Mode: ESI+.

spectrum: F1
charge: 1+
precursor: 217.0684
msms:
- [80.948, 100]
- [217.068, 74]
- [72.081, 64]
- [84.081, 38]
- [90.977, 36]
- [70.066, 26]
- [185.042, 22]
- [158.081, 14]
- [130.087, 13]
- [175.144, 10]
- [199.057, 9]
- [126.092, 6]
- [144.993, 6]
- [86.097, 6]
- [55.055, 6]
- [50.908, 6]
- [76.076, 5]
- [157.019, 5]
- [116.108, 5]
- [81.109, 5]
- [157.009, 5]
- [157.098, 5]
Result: Precursor loses CH4O to 185.042. Small ions: 70.066 C4H8N+. Retention time: 1.0 min.

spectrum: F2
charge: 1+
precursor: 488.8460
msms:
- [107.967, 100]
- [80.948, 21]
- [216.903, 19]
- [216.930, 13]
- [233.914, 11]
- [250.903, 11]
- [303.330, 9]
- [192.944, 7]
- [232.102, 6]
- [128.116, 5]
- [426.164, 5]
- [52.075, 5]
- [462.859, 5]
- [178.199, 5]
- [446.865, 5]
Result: Likely inorganic or metal-containing ion. Confidence 0.65. Retention time: 1.0 min.

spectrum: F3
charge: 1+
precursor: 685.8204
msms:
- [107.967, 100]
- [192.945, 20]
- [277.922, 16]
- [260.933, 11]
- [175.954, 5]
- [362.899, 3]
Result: Likely inorganic or metal-containing ion. Confidence 0.65. Retention time: 1.0 min.

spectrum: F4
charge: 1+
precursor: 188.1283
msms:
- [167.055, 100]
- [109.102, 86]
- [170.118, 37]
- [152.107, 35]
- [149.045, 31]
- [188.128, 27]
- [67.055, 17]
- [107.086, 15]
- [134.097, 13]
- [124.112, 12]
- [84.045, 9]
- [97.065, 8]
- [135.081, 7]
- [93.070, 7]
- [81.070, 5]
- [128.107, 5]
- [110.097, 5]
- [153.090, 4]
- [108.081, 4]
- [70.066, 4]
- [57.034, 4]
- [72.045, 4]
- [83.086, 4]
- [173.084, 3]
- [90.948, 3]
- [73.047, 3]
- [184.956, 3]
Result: Ion formula C9H18NO3+; adduct and structure open. Confidence 0.99. Retention time: 1.2 min.
Peaks: 67.055 C5H7+ | 81.070 C6H9+ | 84.045 C4H6NO+ | 93.070 C7H9+ (loss of C2H9NO3) | 97.065 C6H9O+ (loss of C3H9NO2) | 107.086 C8H11+ (loss of CH7NO3) | 108.081 C7H10N+ (loss of C2H8O3) | 109.102 C8H13+ (loss of CH5NO3) | 110.097 C7H12N+ (loss of C2H6O3) | 124.112 C8H14N+ (loss of CH2O2 + H2O) | 128.107 C7H14NO+ (loss of C2H4O2) | 134.097 C9H12N+ (loss of 3 H2O) | 135.081 C9H11O+ (loss of 2 H2O + NH3) | 152.107 C9H14NO+ (loss of 2 H2O) | 170.118 C9H16NO2+ (loss of H2O) | 188.128 C9H18NO3+ precursor

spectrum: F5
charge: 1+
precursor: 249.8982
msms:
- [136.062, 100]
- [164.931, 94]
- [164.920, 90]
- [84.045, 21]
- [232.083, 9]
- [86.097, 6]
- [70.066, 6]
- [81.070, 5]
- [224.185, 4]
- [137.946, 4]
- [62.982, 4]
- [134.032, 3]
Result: Unassigned. Retention time: 1.1 min.

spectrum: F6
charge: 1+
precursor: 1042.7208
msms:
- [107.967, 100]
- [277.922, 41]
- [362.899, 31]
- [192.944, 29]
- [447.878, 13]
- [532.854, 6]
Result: Likely salt cluster ion: N12O36Na13+. Confidence 0.55. Retention time: 1.0 min.

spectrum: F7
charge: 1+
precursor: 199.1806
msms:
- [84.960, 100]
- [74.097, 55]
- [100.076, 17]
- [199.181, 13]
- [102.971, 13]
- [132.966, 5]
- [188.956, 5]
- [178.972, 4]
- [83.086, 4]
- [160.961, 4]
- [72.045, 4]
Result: Ion C11H23N2O+, likely [M+H]+ of C11H22N2O; structure open. Much of the strong signal is not assigned to this ion. Retention time: 0.8 min.

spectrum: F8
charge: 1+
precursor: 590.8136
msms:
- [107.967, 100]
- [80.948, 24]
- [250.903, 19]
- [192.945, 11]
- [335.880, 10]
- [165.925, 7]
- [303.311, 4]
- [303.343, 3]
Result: Likely inorganic or metal-containing ion. Confidence 0.80. Retention time: 1.0 min.

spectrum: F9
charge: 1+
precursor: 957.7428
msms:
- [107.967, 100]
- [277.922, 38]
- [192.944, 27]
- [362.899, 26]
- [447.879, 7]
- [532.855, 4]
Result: Likely salt cluster ion: N11O33Na12+. Confidence 0.54. Retention time: 1.0 min.

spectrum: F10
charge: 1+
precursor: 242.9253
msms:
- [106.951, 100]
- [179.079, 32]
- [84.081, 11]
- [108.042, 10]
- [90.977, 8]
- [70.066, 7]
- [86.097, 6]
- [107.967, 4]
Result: Likely inorganic or metal-containing ion. Confidence 0.80. Retention time: 0.9 min.

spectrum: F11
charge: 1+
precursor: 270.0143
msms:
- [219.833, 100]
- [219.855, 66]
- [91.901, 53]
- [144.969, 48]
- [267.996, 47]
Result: Likely inorganic or metal-containing ion. Confidence 0.65. Retention time: 0.3 min.

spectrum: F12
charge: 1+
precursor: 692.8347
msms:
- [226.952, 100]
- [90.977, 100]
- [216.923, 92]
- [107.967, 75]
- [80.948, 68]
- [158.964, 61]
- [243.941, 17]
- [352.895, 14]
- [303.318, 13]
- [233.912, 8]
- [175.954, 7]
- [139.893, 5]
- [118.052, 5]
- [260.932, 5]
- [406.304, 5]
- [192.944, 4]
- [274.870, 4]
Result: Likely inorganic or metal-containing ion. Confidence 0.80. Retention time: 0.9 min.

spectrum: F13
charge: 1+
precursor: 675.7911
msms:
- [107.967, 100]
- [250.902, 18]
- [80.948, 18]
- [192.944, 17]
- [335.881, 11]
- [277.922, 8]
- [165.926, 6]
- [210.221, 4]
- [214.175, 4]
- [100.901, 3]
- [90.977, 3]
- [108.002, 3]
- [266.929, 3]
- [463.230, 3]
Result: Likely inorganic or metal-containing ion. Confidence 0.80. Retention time: 1.0 min.

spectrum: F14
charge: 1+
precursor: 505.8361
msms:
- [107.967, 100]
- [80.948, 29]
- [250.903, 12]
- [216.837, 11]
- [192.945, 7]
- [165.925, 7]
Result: Likely inorganic or metal-containing ion. Confidence 0.80. Retention time: 1.0 min.

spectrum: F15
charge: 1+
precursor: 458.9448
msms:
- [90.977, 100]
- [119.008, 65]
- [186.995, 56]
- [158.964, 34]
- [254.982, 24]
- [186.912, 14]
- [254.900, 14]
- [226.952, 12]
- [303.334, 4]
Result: Likely inorganic or metal-containing ion. Confidence 0.80. Retention time: 0.9 min.

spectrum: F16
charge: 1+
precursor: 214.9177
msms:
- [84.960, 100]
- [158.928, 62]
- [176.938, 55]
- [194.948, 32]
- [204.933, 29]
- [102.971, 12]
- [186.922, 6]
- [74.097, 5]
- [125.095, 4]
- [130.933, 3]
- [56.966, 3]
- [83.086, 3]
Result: Likely inorganic or metal-containing ion. Confidence 0.80. Retention time: 0.8 min.

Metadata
Sample origin: Mastigocladus laminosus SAG 4.840
MS platform: Q Exactive HF
Study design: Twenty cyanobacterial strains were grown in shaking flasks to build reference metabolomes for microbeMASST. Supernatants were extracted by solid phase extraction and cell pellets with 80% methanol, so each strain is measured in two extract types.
Extract: solid phase extraction
Material: culture supernatant
Setting: shaking flask culture
Project: Non-targeted metabolomics with extracts of 20 cyanobacterial strains - contribution to microbeMASST
MassIVE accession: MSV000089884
